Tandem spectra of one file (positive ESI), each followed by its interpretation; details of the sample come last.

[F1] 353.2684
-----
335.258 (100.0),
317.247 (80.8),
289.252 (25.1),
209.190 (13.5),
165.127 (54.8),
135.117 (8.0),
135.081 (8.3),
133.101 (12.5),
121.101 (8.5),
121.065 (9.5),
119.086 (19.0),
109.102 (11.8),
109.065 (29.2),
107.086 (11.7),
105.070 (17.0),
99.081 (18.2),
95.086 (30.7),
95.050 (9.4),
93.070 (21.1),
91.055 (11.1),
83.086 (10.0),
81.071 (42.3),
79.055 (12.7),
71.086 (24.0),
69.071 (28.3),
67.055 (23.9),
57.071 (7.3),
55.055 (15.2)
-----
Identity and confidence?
Likely formula C21H36O4 ([M+H]+, ion C21H37O4+). Energy setting: 27.5.
Peaks:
  317.247 = C21H33O2+ (2 H2O lost)
  209.190 = C14H25O+
  165.127 = C11H17O+
  135.117 = C10H15+
  135.081 = C9H11O+
  133.101 = C10H13+
  121.101 = C9H13+
  121.065 = C8H9O+
  119.086 = C9H11+
  109.102 = C8H13+
  109.065 = C7H9O+
  107.086 = C8H11+
  105.070 = C8H9+
  99.081 = C6H11O+
  95.086 = C7H11+
  95.050 = C6H7O+
  93.070 = C7H9+
  91.055 = C7H7+
  83.086 = C6H11+
  81.071 = C6H9+
  79.055 = C6H7+
  71.086 = C5H11+
  69.071 = C5H9+
  67.055 = C5H7+
  57.071 = C4H9+
  55.055 = C4H7+

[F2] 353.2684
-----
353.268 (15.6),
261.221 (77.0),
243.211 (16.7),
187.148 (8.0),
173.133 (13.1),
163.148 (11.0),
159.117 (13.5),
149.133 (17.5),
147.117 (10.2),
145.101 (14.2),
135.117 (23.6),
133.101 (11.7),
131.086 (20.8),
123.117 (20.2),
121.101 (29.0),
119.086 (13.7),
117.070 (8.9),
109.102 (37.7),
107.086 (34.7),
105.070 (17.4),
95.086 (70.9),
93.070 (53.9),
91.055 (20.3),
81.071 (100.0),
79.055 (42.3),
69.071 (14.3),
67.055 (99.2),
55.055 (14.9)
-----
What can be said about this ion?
Tentatively the lipid MG 18:3 (C21H36O4, [M+H]+). Energy setting: 27.5.
Peaks:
  353.268 = C21H37O4+ precursor
  261.221 = C18H29O+ (C3H8O3 lost)
  243.211 = C18H27+
  187.148 = C14H19+
  173.133 = C13H17+
  163.148 = C12H19+
  159.117 = C12H15+
  149.133 = C11H17+
  147.117 = C11H15+
  145.101 = C11H13+
  135.117 = C10H15+
  133.101 = C10H13+
  131.086 = C10H11+
  123.117 = C9H15+
  121.101 = C9H13+
  119.086 = C9H11+
  117.070 = C9H9+
  109.102 = C8H13+
  107.086 = C8H11+
  105.070 = C8H9+
  95.086 = C7H11+
  93.070 = C7H9+
  91.055 = C7H7+
  81.071 = C6H9+
  79.055 = C6H7+
  69.071 = C5H9+
  67.055 = C5H7+
  55.055 = C4H7+

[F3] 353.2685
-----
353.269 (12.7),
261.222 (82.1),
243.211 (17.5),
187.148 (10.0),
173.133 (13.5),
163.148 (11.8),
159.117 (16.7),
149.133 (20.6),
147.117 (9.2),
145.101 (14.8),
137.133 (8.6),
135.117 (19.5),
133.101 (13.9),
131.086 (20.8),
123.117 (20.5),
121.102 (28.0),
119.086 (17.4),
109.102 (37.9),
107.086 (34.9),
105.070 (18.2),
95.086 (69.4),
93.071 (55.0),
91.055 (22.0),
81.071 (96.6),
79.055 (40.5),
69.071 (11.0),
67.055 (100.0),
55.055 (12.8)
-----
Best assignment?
Tentatively the lipid MG 18:3 (C21H36O4, [M+H]+). Energy setting: 27.5.
Peaks:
  353.269 = C21H37O4+ precursor
  261.222 = C18H29O+ (C3H8O3 lost)
  243.211 = C18H27+
  187.148 = C14H19+
  173.133 = C13H17+
  163.148 = C12H19+
  159.117 = C12H15+
  149.133 = C11H17+
  147.117 = C11H15+
  145.101 = C11H13+
  137.133 = C10H17+
  135.117 = C10H15+
  133.101 = C10H13+
  131.086 = C10H11+
  123.117 = C9H15+
  121.102 = C9H13+
  119.086 = C9H11+
  109.102 = C8H13+
  107.086 = C8H11+
  105.070 = C8H9+
  95.086 = C7H11+
  93.071 = C7H9+
  91.055 = C7H7+
  81.071 = C6H9+
  79.055 = C6H7+
  69.071 = C5H9+
  67.055 = C5H7+
  55.055 = C4H7+

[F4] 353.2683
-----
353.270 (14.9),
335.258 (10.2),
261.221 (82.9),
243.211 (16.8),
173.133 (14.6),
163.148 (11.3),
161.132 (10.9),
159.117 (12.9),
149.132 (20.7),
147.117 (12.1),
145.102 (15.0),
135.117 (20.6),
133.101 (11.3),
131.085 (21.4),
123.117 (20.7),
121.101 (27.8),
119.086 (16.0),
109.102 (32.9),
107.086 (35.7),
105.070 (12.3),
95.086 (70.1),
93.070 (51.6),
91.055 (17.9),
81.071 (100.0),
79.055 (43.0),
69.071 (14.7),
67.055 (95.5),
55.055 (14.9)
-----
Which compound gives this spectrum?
Tentatively the lipid MG 18:3 (C21H36O4, [M+H]+). Energy setting: 27.5.
Peaks:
  353.270 = C21H37O4+ precursor
  335.258 = C21H35O3+ (H2O lost)
  261.221 = C18H29O+ (C3H8O3 lost)
  243.211 = C18H27+
  173.133 = C13H17+
  163.148 = C12H19+
  161.132 = C12H17+
  159.117 = C12H15+
  149.132 = C11H17+
  147.117 = C11H15+
  145.102 = C11H13+
  135.117 = C10H15+
  133.101 = C10H13+
  131.085 = C10H11+
  123.117 = C9H15+
  121.101 = C9H13+
  119.086 = C9H11+
  109.102 = C8H13+
  107.086 = C8H11+
  105.070 = C8H9+
  95.086 = C7H11+
  93.070 = C7H9+
  91.055 = C7H7+
  81.071 = C6H9+
  79.055 = C6H7+
  69.071 = C5H9+
  67.055 = C5H7+
  55.055 = C4H7+

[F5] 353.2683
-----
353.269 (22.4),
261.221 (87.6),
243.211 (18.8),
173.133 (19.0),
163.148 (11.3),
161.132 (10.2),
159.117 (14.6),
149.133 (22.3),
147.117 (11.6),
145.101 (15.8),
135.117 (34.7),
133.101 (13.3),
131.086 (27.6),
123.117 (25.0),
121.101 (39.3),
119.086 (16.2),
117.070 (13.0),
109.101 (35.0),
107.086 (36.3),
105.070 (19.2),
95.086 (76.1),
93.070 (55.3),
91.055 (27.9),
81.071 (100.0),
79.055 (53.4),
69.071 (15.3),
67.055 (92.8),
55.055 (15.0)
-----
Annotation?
Tentatively the lipid MG 18:3 (C21H36O4, [M+H]+). Energy setting: 27.5.
Peaks:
  353.269 = C21H37O4+ precursor
  261.221 = C18H29O+ (C3H8O3 lost)
  243.211 = C18H27+
  173.133 = C13H17+
  163.148 = C12H19+
  161.132 = C12H17+
  159.117 = C12H15+
  149.133 = C11H17+
  147.117 = C11H15+
  145.101 = C11H13+
  135.117 = C10H15+
  133.101 = C10H13+
  131.086 = C10H11+
  123.117 = C9H15+
  121.101 = C9H13+
  119.086 = C9H11+
  117.070 = C9H9+
  109.101 = C8H13+
  107.086 = C8H11+
  105.070 = C8H9+
  95.086 = C7H11+
  93.070 = C7H9+
  91.055 = C7H7+
  81.071 = C6H9+
  79.055 = C6H7+
  69.071 = C5H9+
  67.055 = C5H7+
  55.055 = C4H7+

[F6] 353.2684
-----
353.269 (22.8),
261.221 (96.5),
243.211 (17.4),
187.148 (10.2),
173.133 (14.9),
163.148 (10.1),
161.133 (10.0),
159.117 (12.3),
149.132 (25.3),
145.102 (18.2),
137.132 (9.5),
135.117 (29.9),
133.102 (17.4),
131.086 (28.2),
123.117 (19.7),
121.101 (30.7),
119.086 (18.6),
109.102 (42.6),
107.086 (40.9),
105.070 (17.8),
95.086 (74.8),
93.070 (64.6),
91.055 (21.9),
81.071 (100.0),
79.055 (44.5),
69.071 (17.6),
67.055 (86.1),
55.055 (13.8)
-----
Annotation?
Tentatively the lipid MG 18:3 (C21H36O4, [M+H]+). Energy setting: 27.5.
Peaks:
  353.269 = C21H37O4+ precursor
  261.221 = C18H29O+ (C3H8O3 lost)
  243.211 = C18H27+
  187.148 = C14H19+
  173.133 = C13H17+
  163.148 = C12H19+
  161.133 = C12H17+
  159.117 = C12H15+
  149.132 = C11H17+
  145.102 = C11H13+
  137.132 = C10H17+
  135.117 = C10H15+
  133.102 = C10H13+
  131.086 = C10H11+
  123.117 = C9H15+
  121.101 = C9H13+
  119.086 = C9H11+
  109.102 = C8H13+
  107.086 = C8H11+
  105.070 = C8H9+
  95.086 = C7H11+
  93.070 = C7H9+
  91.055 = C7H7+
  81.071 = C6H9+
  79.055 = C6H7+
  69.071 = C5H9+
  67.055 = C5H7+
  55.055 = C4H7+

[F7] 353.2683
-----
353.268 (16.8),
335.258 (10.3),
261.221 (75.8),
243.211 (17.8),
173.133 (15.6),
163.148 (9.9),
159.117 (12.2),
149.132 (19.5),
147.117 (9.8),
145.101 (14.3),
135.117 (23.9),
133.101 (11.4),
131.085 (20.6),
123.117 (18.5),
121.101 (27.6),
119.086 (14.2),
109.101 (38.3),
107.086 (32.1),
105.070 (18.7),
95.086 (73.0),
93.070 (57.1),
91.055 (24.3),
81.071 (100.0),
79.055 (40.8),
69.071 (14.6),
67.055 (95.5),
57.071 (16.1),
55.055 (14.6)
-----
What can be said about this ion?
Tentatively the lipid MG 18:3 (C21H36O4, [M+H]+). Energy setting: 27.5.
Peaks:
  353.268 = C21H37O4+ precursor
  335.258 = C21H35O3+ (H2O lost)
  261.221 = C18H29O+ (C3H8O3 lost)
  243.211 = C18H27+
  173.133 = C13H17+
  163.148 = C12H19+
  159.117 = C12H15+
  149.132 = C11H17+
  147.117 = C11H15+
  145.101 = C11H13+
  135.117 = C10H15+
  133.101 = C10H13+
  131.085 = C10H11+
  123.117 = C9H15+
  121.101 = C9H13+
  119.086 = C9H11+
  109.101 = C8H13+
  107.086 = C8H11+
  105.070 = C8H9+
  95.086 = C7H11+
  93.070 = C7H9+
  91.055 = C7H7+
  81.071 = C6H9+
  79.055 = C6H7+
  69.071 = C5H9+
  67.055 = C5H7+
  57.071 = C4H9+
  55.055 = C4H7+

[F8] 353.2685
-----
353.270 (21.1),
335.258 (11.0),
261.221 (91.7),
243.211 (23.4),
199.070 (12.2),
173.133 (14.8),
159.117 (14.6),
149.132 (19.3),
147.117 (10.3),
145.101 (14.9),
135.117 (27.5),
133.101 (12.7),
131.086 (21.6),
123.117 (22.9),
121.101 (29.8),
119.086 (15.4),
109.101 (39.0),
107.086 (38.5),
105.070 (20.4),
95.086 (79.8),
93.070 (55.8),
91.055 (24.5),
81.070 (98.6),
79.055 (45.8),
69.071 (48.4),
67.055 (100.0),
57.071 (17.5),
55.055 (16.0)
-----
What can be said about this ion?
Tentatively the lipid MG 18:3 (C21H36O4, [M+H]+). Energy setting: 27.5.
Peaks:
  353.270 = C21H37O4+ precursor
  335.258 = C21H35O3+ (H2O lost)
  261.221 = C18H29O+ (C3H8O3 lost)
  243.211 = C18H27+
  173.133 = C13H17+
  159.117 = C12H15+
  149.132 = C11H17+
  147.117 = C11H15+
  145.101 = C11H13+
  135.117 = C10H15+
  133.101 = C10H13+
  131.086 = C10H11+
  123.117 = C9H15+
  121.101 = C9H13+
  119.086 = C9H11+
  109.101 = C8H13+
  107.086 = C8H11+
  105.070 = C8H9+
  95.086 = C7H11+
  93.070 = C7H9+
  91.055 = C7H7+
  81.070 = C6H9+
  79.055 = C6H7+
  69.071 = C5H9+
  67.055 = C5H7+
  57.071 = C4H9+
  55.055 = C4H7+

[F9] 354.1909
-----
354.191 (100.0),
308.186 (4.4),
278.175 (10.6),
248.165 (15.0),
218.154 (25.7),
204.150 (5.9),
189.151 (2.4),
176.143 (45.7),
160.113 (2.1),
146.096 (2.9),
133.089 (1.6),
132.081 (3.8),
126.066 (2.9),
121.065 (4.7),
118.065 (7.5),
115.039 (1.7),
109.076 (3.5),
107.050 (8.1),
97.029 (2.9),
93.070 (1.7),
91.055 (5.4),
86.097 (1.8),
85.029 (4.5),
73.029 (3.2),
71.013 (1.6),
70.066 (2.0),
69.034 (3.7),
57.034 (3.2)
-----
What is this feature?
Tentative composition C18H28NO6+. Energy setting: 27.5.
Peaks:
  354.191 = C18H28NO6+ precursor
  308.186 = C17H26NO4+ (CH2O2 lost)
  278.175 = C16H24NO3+ (C2H4O3 lost)
  248.165 = C15H22NO2+
  218.154 = C14H20NO+
  176.143 = C12H18N+
  160.113 = C11H14N+
  146.096 = C10H12N+
  132.081 = C9H10N+
  121.065 = C8H9O+
  118.065 = C8H8N+
  107.050 = C7H7O+
  97.029 = C5H5O2+
  91.055 = C7H7+
  85.029 = C4H5O2+
  73.029 = C3H5O2+
  70.066 = C4H8N+
  69.034 = C4H5O+
  57.034 = C3H5O+

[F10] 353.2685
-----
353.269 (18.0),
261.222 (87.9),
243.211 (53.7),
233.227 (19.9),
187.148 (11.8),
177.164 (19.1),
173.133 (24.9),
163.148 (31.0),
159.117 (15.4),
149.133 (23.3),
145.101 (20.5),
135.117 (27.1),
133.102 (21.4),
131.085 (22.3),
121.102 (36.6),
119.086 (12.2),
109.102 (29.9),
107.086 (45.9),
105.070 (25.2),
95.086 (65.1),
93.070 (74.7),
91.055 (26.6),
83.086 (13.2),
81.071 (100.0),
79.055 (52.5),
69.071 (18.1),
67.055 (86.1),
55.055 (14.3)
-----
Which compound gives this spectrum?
Tentatively the lipid MG 18:3 (C21H36O4, [M+H]+). Energy setting: 27.5.
Peaks:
  353.269 = C21H37O4+ precursor
  261.222 = C18H29O+ (C3H8O3 lost)
  243.211 = C18H27+
  233.227 = C17H29+
  187.148 = C14H19+
  177.164 = C13H21+
  173.133 = C13H17+
  163.148 = C12H19+
  159.117 = C12H15+
  149.133 = C11H17+
  145.101 = C11H13+
  135.117 = C10H15+
  133.102 = C10H13+
  131.085 = C10H11+
  121.102 = C9H13+
  119.086 = C9H11+
  109.102 = C8H13+
  107.086 = C8H11+
  105.070 = C8H9+
  95.086 = C7H11+
  93.070 = C7H9+
  91.055 = C7H7+
  83.086 = C6H11+
  81.071 = C6H9+
  79.055 = C6H7+
  69.071 = C5H9+
  67.055 = C5H7+
  55.055 = C4H7+

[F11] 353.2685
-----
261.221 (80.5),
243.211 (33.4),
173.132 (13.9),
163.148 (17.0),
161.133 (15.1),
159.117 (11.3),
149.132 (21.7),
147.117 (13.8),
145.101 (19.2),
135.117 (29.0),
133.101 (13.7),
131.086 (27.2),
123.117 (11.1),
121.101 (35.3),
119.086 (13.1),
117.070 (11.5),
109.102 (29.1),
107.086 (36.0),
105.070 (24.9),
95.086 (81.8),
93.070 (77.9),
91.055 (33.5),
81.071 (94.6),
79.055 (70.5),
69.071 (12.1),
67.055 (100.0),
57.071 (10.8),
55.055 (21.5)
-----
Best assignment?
Tentatively the lipid MG 18:3 (C21H36O4, [M+H]+). Energy setting: 27.5.
Peaks:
  261.221 = C18H29O+ (C3H8O3 lost)
  243.211 = C18H27+
  173.132 = C13H17+
  163.148 = C12H19+
  161.133 = C12H17+
  159.117 = C12H15+
  149.132 = C11H17+
  147.117 = C11H15+
  145.101 = C11H13+
  135.117 = C10H15+
  133.101 = C10H13+
  131.086 = C10H11+
  123.117 = C9H15+
  121.101 = C9H13+
  119.086 = C9H11+
  117.070 = C9H9+
  109.102 = C8H13+
  107.086 = C8H11+
  105.070 = C8H9+
  95.086 = C7H11+
  93.070 = C7H9+
  91.055 = C7H7+
  81.071 = C6H9+
  79.055 = C6H7+
  69.071 = C5H9+
  67.055 = C5H7+
  57.071 = C4H9+
  55.055 = C4H7+

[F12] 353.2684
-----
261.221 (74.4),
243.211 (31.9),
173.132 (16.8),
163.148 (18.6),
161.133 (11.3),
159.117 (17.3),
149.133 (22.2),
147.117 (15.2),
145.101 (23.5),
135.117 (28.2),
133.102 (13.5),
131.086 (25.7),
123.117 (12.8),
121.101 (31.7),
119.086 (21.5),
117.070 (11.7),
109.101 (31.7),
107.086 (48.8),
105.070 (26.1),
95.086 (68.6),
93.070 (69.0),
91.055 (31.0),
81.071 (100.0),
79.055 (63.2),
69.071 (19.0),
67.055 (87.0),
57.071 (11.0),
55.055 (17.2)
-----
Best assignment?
Tentatively the lipid MG 18:3 (C21H36O4, [M+H]+). Energy setting: 27.5.
Peaks:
  261.221 = C18H29O+ (C3H8O3 lost)
  243.211 = C18H27+
  173.132 = C13H17+
  163.148 = C12H19+
  161.133 = C12H17+
  159.117 = C12H15+
  149.133 = C11H17+
  147.117 = C11H15+
  145.101 = C11H13+
  135.117 = C10H15+
  133.102 = C10H13+
  131.086 = C10H11+
  123.117 = C9H15+
  121.101 = C9H13+
  119.086 = C9H11+
  117.070 = C9H9+
  109.101 = C8H13+
  107.086 = C8H11+
  105.070 = C8H9+
  95.086 = C7H11+
  93.070 = C7H9+
  91.055 = C7H7+
  81.071 = C6H9+
  79.055 = C6H7+
  69.071 = C5H9+
  67.055 = C5H7+
  57.071 = C4H9+
  55.055 = C4H7+

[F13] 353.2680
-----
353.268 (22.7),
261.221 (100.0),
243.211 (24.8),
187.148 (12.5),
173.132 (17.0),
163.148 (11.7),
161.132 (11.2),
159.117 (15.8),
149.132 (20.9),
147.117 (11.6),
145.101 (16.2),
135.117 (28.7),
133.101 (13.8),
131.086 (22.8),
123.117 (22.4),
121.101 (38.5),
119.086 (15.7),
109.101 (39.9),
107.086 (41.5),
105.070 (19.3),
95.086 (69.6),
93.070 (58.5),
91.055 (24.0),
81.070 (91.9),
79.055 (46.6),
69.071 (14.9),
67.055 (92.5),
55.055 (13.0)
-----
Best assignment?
Tentatively the lipid MG 18:3 (C21H36O4, [M+H]+). Energy setting: 27.5.
Peaks:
  353.268 = C21H37O4+ precursor
  261.221 = C18H29O+ (C3H8O3 lost)
  243.211 = C18H27+
  187.148 = C14H19+
  173.132 = C13H17+
  163.148 = C12H19+
  161.132 = C12H17+
  159.117 = C12H15+
  149.132 = C11H17+
  147.117 = C11H15+
  145.101 = C11H13+
  135.117 = C10H15+
  133.101 = C10H13+
  131.086 = C10H11+
  123.117 = C9H15+
  121.101 = C9H13+
  119.086 = C9H11+
  109.101 = C8H13+
  107.086 = C8H11+
  105.070 = C8H9+
  95.086 = C7H11+
  93.070 = C7H9+
  91.055 = C7H7+
  81.070 = C6H9+
  79.055 = C6H7+
  69.071 = C5H9+
  67.055 = C5H7+
  55.055 = C4H7+

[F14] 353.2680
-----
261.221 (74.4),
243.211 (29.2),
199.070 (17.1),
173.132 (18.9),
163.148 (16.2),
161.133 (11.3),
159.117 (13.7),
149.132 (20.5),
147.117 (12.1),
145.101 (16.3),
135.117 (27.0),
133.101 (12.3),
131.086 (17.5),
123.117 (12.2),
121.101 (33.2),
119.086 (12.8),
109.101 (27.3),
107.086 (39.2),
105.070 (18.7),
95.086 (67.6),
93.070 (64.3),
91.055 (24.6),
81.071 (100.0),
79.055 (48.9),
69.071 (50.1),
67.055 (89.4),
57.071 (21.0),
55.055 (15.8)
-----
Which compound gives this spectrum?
Tentatively the lipid MG 18:3 (C21H36O4, [M+H]+). Energy setting: 27.5.
Peaks:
  261.221 = C18H29O+ (C3H8O3 lost)
  243.211 = C18H27+
  173.132 = C13H17+
  163.148 = C12H19+
  161.133 = C12H17+
  159.117 = C12H15+
  149.132 = C11H17+
  147.117 = C11H15+
  145.101 = C11H13+
  135.117 = C10H15+
  133.101 = C10H13+
  131.086 = C10H11+
  123.117 = C9H15+
  121.101 = C9H13+
  119.086 = C9H11+
  109.101 = C8H13+
  107.086 = C8H11+
  105.070 = C8H9+
  95.086 = C7H11+
  93.070 = C7H9+
  91.055 = C7H7+
  81.071 = C6H9+
  79.055 = C6H7+
  69.071 = C5H9+
  67.055 = C5H7+
  57.071 = C4H9+
  55.055 = C4H7+

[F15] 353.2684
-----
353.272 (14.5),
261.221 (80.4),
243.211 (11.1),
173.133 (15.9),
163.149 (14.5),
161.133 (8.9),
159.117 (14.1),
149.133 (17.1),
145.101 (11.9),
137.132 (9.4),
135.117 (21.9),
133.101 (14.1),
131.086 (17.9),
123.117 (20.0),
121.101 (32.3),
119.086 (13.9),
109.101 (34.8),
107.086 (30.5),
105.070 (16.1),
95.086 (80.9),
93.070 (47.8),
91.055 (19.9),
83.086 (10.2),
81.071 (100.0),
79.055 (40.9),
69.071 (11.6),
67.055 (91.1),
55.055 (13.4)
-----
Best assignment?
Tentatively the lipid MG 18:3 (C21H36O4, [M+H]+). Energy setting: 27.5.
Peaks:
  353.272 = C21H37O4+ precursor
  261.221 = C18H29O+ (C3H8O3 lost)
  243.211 = C18H27+
  173.133 = C13H17+
  163.149 = C12H19+
  161.133 = C12H17+
  159.117 = C12H15+
  149.133 = C11H17+
  145.101 = C11H13+
  137.132 = C10H17+
  135.117 = C10H15+
  133.101 = C10H13+
  131.086 = C10H11+
  123.117 = C9H15+
  121.101 = C9H13+
  119.086 = C9H11+
  109.101 = C8H13+
  107.086 = C8H11+
  105.070 = C8H9+
  95.086 = C7H11+
  93.070 = C7H9+
  91.055 = C7H7+
  83.086 = C6H11+
  81.071 = C6H9+
  79.055 = C6H7+
  69.071 = C5H9+
  67.055 = C5H7+
  55.055 = C4H7+

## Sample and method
Study organism: Cucurbita moschata
MS platform: Q Exactive
Title: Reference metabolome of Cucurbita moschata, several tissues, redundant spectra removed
